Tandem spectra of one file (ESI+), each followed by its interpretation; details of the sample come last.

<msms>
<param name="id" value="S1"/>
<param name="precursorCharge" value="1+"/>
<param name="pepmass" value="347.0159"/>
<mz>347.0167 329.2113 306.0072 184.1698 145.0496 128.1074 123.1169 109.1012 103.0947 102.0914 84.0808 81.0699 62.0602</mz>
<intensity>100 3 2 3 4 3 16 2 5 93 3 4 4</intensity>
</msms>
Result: Low-mass fragments fit 123.1169 C9H15+, 102.0914 C5H12NO+. Elutes at 0.9 min.

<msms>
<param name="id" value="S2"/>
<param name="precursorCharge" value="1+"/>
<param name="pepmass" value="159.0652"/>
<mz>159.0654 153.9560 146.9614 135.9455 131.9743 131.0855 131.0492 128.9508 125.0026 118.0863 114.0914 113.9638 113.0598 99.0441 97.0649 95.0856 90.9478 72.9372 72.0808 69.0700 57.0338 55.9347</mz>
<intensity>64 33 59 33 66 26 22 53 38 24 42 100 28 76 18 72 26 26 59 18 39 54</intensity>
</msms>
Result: Ion C7H11O4+, likely [M+H]+ of C7H10O4; structure open. Much of the strong signal is not assigned to this ion. Elutes at 0.9 min.

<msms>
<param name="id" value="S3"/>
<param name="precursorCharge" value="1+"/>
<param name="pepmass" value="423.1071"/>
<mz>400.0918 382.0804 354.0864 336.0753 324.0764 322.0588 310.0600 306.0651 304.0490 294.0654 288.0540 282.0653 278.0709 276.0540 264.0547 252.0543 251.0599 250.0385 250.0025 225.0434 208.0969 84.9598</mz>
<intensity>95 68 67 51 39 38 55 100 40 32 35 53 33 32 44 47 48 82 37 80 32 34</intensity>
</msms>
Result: Reads as metal adduct ion. Elutes at 0.9 min.

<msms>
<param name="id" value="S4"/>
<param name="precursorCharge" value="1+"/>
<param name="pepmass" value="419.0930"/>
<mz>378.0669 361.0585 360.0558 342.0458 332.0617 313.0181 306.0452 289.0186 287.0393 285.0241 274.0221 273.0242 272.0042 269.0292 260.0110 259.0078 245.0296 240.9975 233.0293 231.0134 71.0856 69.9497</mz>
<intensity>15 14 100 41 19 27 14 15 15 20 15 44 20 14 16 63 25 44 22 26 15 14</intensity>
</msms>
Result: Formula candidates: C15H19N2O12+ 0.87. If right, neutral C15H18N2O12, [M+H]+. Assuming C15H19N2O12+: fragment formulas: 378.0669 C13H16NO12+, 360.0558 C13H14NO11+, 342.0458 C13H12NO10+, 332.0617 C12H14NO10+, 313.0181 C12H9O10+, 306.0452 C10H12NO10+, 289.0186 C10H9O10+, 287.0393 C11H11O9+, 285.0241 C11H9O9+, 273.0242 C10H9O9+, 272.0042 C9H6NO9+, 269.0292 C11H9O8+, 259.0078 C9H7O9+, 245.0296 C9H9O8+, 240.9975 C9H5O8+, 233.0293 C8H9O8+, 231.0134 C8H7O8+, 71.0856 C5H11+. Elutes at 1.0 min.

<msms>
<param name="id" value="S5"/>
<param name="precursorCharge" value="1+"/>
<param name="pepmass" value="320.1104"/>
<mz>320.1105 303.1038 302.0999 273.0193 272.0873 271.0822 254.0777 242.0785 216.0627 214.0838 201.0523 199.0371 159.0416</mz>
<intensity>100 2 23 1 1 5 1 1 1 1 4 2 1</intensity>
<assignment>"C14H19NNaO6+ (precursor)" "" "C14H17NNaO5+ (H2O lost)" "" "" "" "" "" "C10H11NNaO3+" "" "C10H10NaO3+" "C10H8NaO3+" "C8H8NaO2+"</assignment>
</msms>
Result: Ion C14H19NNaO6+, likely [M+Na]+ of C14H19NO6; structure open. Elutes at 1.0 min.
Candidates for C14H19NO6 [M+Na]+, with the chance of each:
- 19% CC=CC1C=CC(=O)C(O)C12C(=O)N(OC)C(C)(O)C2O
- 81% not listed

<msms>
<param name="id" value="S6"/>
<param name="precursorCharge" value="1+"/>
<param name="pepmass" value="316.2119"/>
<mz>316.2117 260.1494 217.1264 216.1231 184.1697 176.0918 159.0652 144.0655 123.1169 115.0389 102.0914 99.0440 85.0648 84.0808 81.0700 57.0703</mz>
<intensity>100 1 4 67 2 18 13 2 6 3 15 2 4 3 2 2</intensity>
<assignment>"C16H30NO5+ (precursor)" "" "" "C10H18NO4+" "" "C7H14NO4+" "C7H11O4+" "" "C9H15+" "C5H7O3+" "C5H12NO+" "" "C5H9O+" "" "" ""</assignment>
</msms>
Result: [M+H]+ of C16H29NO5; best candidate, uncertain: COC(=O)CCC(=O)OCCN1C(C)(C)CC(O)CC1(C)C. Elutes at 1.0 min.
Candidates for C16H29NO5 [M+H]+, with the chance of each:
- 66% COC(=O)CCC(=O)OCCN1C(C)(C)CC(O)CC1(C)C
- 6% C=C(CC(=O)OC)OOCCN1C(C)(C)CC(O)CC1(C)C
- 3% COC(=O)CCC(=O)OCCN1C(C)(C)CCC(O)C1(C)C
- 25% not listed

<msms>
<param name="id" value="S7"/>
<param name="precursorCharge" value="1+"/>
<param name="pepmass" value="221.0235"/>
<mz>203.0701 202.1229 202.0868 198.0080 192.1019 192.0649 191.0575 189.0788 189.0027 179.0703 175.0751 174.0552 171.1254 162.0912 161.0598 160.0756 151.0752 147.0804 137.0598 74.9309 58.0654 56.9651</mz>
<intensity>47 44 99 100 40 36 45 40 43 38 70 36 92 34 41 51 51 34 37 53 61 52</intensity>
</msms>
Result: Low-mass fragments fit 58.0654 C3H8N+. Elutes at 1.0 min.

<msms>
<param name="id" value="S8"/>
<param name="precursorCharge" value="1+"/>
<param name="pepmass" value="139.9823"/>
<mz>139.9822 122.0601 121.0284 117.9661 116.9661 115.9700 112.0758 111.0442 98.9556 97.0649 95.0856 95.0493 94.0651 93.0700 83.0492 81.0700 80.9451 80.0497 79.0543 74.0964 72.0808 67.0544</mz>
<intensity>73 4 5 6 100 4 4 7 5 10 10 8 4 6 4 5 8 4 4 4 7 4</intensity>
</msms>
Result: Unassigned. Elutes at 1.0 min.

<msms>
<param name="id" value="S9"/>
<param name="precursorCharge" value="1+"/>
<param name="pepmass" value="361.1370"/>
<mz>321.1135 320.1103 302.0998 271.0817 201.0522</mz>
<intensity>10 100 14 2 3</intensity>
<assignment>"" "C14H19NNaO6+ (C2H3N lost)" "C14H17NNaO5+ (C2H5NO lost)" "" ""</assignment>
</msms>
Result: Ion formula probably C16H22N2NaO6+. Another ion of the same compound would help confirm this. Elutes at 1.1 min.

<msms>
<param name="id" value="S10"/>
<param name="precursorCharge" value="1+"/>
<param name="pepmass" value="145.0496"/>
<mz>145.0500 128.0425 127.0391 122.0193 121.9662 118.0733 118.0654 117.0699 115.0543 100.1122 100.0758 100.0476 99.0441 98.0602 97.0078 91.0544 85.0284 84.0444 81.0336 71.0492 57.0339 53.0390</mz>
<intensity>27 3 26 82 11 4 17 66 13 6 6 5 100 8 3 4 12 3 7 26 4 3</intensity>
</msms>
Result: The ion is C6H9O4+. Elutes at 1.1 min.

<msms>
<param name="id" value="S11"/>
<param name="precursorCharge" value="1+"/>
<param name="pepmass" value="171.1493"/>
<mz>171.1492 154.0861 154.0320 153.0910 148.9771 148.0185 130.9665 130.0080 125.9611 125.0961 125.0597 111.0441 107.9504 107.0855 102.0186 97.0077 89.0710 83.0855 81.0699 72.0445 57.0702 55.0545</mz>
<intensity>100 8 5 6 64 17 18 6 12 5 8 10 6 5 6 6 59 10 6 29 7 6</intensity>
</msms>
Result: Ion formula probably C9H19N2O+. Elutes at 1.1 min.

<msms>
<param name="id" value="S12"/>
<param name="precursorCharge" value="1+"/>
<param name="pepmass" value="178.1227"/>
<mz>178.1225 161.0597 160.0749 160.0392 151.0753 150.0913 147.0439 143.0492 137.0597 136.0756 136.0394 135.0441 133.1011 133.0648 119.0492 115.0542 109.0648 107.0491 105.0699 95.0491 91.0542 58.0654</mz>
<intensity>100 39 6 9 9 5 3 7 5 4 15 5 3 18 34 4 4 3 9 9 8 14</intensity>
<assignment>"C11H16NO+ (precursor)" "" "" "" "" "C9H12NO+ (C2H4 lost)" "" "" "" "C8H10NO+ (C3H6 lost)" "" "" "C10H13+ (CH3NO lost)" "C9H9O+ (C2H7N lost)" "C8H7O+ (C3H9N lost)" "C9H7+ (C2H9NO lost)" "C7H9O+ (C4H7N lost)" "C7H7O+ (C4H9N lost)" "C8H9+ (C3H7NO lost)" "C6H7O+ (C5H9N lost)" "C7H7+ (C4H9NO lost)" "C3H8N+"</assignment>
</msms>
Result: The ion is C11H16NO+. Elutes at 1.1 min.
Candidates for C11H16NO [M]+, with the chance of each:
- 25% (2-formylphenyl)methyl-trimethylazanium, C[N+](C)(C)Cc1ccccc1C=O
- 4% trimethyl(phenacyl)azanium, C[N+](C)(C)CC(=O)c1ccccc1
- 3% (3-formylphenyl)methyl-trimethylazanium, C[N+](C)(C)Cc1cccc(C=O)c1
- 68% not listed

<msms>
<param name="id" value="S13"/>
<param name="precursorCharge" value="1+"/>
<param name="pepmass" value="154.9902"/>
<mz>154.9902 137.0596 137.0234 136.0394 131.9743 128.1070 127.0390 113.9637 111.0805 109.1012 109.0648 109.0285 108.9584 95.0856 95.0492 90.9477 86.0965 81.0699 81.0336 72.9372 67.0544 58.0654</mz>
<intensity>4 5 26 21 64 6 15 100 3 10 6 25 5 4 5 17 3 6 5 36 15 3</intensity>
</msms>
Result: Probably not a sample metabolite as such: iron adduct ion, FeC4H7N2O+. Elutes at 1.2 min.

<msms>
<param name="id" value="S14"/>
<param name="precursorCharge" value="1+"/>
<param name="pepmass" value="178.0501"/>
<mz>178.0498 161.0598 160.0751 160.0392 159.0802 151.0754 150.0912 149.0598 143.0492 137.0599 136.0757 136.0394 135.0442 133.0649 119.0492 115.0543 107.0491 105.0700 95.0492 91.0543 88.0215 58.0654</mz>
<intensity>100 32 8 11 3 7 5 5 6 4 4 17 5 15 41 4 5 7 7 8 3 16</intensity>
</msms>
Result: The ion is C9H8NO3+. This scan alone may not settle the call. Elutes at 1.2 min.

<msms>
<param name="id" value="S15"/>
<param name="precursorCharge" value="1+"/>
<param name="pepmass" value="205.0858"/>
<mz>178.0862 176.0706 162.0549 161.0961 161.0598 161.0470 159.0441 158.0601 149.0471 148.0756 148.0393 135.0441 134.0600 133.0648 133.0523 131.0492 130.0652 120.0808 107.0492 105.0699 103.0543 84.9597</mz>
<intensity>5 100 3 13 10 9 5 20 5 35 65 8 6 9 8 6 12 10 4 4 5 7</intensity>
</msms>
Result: The ion is C12H13O3+. This scan alone may not settle the call. Much of the strong signal is not assigned to this ion. Elutes at 1.2 min.

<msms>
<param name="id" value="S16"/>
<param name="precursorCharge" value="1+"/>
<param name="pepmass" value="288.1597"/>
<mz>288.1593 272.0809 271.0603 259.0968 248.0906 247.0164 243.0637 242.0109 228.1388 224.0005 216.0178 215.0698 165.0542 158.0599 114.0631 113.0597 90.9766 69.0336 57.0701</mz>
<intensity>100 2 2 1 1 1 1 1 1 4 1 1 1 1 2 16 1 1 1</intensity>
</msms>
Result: Formula candidates: C17H22NO3+ 0.56. If right, neutral C17H21NO3, [M+H]+. Assuming C17H22NO3+: fragment formulas: 228.1388 C15H18NO+, 158.0599 C10H8NO+, 113.0597 C6H9O2+, 69.0336 C4H5O+, 57.0701 C4H9+. Elutes at 1.2 min.

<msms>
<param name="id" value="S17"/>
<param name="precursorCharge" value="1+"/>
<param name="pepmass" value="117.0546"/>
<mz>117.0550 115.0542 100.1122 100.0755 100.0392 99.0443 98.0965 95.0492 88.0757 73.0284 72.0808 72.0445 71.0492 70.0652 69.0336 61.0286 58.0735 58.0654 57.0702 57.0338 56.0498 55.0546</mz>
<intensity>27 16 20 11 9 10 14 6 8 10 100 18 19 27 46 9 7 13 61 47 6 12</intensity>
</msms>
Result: Neutral losses: H2O to 99.0443, CH2O2 to 71.0492, C2H4O2 to 57.0338. Low-mass fragments fit 99.0443 C5H7O2+, 73.0284 C3H5O2+, 72.0445 C3H6NO+, 71.0492 C4H7O+, 69.0336 C4H5O+, 61.0286 C2H5O2+, 57.0702 C4H9+, 57.0338 C3H5O+, 56.0498 C3H6N+, 55.0546 C4H7+. Elutes at 1.2 min.

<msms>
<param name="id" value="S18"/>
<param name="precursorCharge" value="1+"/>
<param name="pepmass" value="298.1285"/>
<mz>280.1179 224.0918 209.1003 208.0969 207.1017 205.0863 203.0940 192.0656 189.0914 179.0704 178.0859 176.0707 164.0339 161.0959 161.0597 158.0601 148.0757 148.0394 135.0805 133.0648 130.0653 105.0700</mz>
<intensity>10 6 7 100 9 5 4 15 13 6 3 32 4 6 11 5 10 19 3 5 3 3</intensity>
<assignment>"C14H18NO5+ (H2O lost)" "C11H14NO4+ (C3H6O2 lost)" "" "C11H14NO3+ (C3H6O3 lost)" "C12H15O3+ (C2H5NO3 lost)" "C12H13O3+ (C2H7NO3 lost)" "" "C10H10NO3+" "C12H13O2+" "C10H11O3+" "" "C10H10NO2+" "" "C11H13O+" "C10H9O2+" "C10H8NO+" "C9H10NO+" "C8H6NO2+" "" "C9H9O+" "" ""</assignment>
</msms>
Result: [M+H]+ of C14H19NO6; best candidate, uncertain: Triticone E, CCC=C1C=CC(=O)C(O)C12C(=O)N(OC)C(C)(O)C2O. Elutes at 1.2 min.
Candidates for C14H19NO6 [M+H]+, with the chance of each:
- 53% Triticone E, CCC=C1C=CC(=O)C(O)C12C(=O)N(OC)C(C)(O)C2O
- 47% not listed

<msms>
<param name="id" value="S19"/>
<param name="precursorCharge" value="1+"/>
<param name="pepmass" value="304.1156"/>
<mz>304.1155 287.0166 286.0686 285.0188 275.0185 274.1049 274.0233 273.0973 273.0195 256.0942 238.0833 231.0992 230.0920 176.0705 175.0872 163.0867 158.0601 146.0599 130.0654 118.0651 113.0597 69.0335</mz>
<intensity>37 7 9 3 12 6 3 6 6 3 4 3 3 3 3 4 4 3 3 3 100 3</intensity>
<assignment>"C14H19NNaO5+ (precursor)" "" "" "" "" "C13H17NNaO4+ (CH2O lost)" "" "" "" "" "" "" "" "" "" "" "C10H8NO+" "" "" "" "C6H9O2+" ""</assignment>
</msms>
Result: Ion formula probably C14H19NNaO5+. Elutes at 1.2 min.

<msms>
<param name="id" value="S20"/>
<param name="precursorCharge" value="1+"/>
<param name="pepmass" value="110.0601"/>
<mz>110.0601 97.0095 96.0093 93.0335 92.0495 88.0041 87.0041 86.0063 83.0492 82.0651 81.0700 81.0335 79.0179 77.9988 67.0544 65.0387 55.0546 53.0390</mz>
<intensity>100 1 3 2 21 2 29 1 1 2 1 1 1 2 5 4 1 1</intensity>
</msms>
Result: Ion C6H8NO+, likely [M+H]+ of C6H7NO; structure open. Elutes at 1.2 min.

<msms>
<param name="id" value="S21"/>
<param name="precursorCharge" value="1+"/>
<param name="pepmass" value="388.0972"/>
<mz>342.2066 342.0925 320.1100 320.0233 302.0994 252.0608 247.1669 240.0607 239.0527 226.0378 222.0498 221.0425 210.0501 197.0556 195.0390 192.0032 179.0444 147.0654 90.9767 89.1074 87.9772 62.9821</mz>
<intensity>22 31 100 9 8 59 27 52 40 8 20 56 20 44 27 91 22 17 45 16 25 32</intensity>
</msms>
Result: Neutral losses: CH2O2 to 342.0925. Low-mass fragments fit 147.0654 C6H11O4+, 89.1074 C4H13N2+. Elutes at 1.2 min.

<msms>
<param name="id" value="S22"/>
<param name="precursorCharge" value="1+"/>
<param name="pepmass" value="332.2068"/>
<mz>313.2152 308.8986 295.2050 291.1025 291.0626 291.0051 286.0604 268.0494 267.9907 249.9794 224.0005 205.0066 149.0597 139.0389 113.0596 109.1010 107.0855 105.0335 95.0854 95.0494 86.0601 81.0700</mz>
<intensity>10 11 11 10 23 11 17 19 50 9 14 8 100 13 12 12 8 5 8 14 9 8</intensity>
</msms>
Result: Ion formula probably C16H30NO6+. This scan alone may not settle the call. Elutes at 1.2 min.

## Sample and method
Organism or sample type: Alternaria
Mass spectrometer: Q Exactive
Material: fungal culture extract
Time: 3 weeks
Method: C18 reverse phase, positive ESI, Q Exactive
Extract: ethyl acetate
Data set: Chemical and Genetic Fungal Diversity
